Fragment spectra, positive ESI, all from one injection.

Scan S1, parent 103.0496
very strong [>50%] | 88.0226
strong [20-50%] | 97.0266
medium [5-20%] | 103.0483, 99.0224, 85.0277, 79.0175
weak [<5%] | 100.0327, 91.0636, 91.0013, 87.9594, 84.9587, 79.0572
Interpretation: Tentative composition C3H7N2O2+. A better scan would help confirm this. Some main peaks are unassigned, so the spectrum may be mixed. Elutes at 4.9 min.

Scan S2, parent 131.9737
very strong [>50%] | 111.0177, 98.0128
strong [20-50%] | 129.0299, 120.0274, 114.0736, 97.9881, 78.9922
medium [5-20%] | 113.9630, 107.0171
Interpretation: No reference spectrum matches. No confident formula. Precursor loses H2O to 113.9630. Elutes at 7.4 min.

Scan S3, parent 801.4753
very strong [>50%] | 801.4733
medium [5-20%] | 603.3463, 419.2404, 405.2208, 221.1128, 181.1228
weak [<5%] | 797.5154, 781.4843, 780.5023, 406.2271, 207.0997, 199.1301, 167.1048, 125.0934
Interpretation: Tentatively Trinactin, CCC1CC2CCC(O2)C(C)C(=O)OC(CC)CC2CCC(O2)C(C)C(=O)OC(CC)CC2CCC(O2)C(C)C(=O)OC(C)CC2CCC(O2)C(C)C(=O)O1 (C43H70O12, [M+Na]+). Elutes at 9.9 min.
Ranked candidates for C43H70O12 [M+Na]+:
- Trinactin, CCC1CC2CCC(O2)C(C)C(=O)OC(CC)CC2CCC(O2)C(C)C(=O)OC(CC)CC2CCC(O2)C(C)C(=O)OC(C)CC2CCC(O2)C(C)C(=O)O1: 50%
- CCC1CC2CCC(O2)C(C)C(=O)OC(C)CC2CCC(O2)C(C)C(=O)OC(C(C)C)CC2CCC(O2)C(C)C(=O)OC(C)CC2CCC(O2)C(C)C(=O)O1: 38%
- other: 12%
Annotated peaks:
- m/z 125.0934 C6H14NaO+
- m/z 181.1228 C11H17O2+
- m/z 199.1301 C9H20NaO3+
- m/z 221.1128 C11H18NaO3+
- m/z 801.4733 precursor

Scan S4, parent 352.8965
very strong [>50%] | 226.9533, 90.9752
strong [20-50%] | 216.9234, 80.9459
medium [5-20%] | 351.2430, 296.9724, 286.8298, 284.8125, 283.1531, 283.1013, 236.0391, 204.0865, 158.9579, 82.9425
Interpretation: Reads as inorganic or metal-containing ion. Elutes at 13.4 min.

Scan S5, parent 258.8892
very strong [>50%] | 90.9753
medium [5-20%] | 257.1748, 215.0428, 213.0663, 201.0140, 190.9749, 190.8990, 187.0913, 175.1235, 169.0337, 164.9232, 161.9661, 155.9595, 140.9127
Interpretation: Likely salt cluster ion: CH5O4Cl2Na3K+. A better scan would help confirm this. Elutes at 13.4 min.

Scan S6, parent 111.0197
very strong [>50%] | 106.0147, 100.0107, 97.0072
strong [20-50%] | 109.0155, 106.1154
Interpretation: Tentative composition C2H8O3P+. A better scan would help confirm this. Elutes at 13.5 min.

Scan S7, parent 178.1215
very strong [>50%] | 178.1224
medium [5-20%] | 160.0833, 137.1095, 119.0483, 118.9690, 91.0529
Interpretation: Composition C11H16NO+; not identified further. Elutes at 13.6 min.

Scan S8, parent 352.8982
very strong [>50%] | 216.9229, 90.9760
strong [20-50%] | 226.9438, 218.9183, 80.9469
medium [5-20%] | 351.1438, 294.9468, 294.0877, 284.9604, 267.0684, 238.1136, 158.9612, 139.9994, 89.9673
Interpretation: Reads as inorganic or metal-containing ion. A better scan would help confirm this. Elutes at 13.7 min.

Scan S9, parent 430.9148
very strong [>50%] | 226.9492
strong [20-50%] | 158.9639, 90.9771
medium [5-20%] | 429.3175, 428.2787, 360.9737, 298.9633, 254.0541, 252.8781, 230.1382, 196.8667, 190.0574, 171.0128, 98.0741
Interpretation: Reads as inorganic or metal-containing ion. A better scan would help confirm this. Elutes at 13.8 min.

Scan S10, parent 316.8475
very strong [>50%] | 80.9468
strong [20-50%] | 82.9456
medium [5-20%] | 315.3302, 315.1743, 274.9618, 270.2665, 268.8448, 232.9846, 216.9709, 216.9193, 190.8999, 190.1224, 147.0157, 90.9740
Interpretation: Reads as inorganic or metal-containing ion. A better scan would help confirm this. Elutes at 13.9 min.

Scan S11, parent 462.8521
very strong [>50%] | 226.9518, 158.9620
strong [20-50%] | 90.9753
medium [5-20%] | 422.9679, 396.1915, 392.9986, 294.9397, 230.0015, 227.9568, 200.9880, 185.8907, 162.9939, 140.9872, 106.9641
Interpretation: Reads as inorganic or metal-containing ion. A better scan would help confirm this. Elutes at 13.9 min.

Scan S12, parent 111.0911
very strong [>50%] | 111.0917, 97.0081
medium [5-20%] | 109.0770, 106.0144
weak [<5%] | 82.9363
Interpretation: Tentative composition C6H11N2+. Elutes at 14.1 min.

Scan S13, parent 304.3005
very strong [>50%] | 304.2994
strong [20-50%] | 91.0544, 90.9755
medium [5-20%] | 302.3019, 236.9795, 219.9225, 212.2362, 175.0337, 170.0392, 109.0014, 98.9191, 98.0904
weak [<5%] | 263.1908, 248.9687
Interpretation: Tentative composition C21H38N+. A better scan would help confirm this. Elutes at 14.1 min.

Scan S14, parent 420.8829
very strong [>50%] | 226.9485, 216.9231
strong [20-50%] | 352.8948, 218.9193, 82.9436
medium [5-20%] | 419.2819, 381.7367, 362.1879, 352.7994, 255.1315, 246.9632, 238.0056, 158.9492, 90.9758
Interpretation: Reads as inorganic or metal-containing ion. A better scan would help confirm this. Elutes at 14.1 min.

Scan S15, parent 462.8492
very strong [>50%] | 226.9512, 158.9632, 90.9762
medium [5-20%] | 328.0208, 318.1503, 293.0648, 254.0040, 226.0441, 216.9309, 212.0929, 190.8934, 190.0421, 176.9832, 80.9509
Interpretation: Reads as inorganic or metal-containing ion. A better scan would help confirm this. Elutes at 14.5 min.

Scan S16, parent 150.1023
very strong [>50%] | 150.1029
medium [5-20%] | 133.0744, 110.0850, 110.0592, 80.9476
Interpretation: Ion C8H12N3+, likely [M+H]+ of C8H11N3; structure open. Elutes at 14.7 min.

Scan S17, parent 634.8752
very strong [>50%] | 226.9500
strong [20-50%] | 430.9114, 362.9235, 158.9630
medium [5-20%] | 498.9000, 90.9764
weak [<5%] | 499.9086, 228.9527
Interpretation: Reads as inorganic or metal-containing ion. Elutes at 14.7 min.

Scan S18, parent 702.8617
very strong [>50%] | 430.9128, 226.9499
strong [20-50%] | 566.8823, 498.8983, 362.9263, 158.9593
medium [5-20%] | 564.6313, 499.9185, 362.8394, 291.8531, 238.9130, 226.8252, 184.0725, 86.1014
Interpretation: Likely salt cluster ion: C10H6O16F6Na9+. Elutes at 14.7 min.

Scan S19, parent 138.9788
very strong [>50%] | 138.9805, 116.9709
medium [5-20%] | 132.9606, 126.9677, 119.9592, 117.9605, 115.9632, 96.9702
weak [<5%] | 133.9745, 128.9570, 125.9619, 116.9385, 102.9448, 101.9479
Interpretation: Reads as inorganic or metal-containing ion. Elutes at 14.8 min.

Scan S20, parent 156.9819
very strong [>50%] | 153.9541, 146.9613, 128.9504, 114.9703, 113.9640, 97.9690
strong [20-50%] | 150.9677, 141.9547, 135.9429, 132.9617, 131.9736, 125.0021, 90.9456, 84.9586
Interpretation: Reads as inorganic or metal-containing ion. A better scan would help confirm this. Elutes at 15.0 min.

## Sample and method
Organism: Mus musculus
MS platform: maXis
Health: autism spectrum disorder model
Project: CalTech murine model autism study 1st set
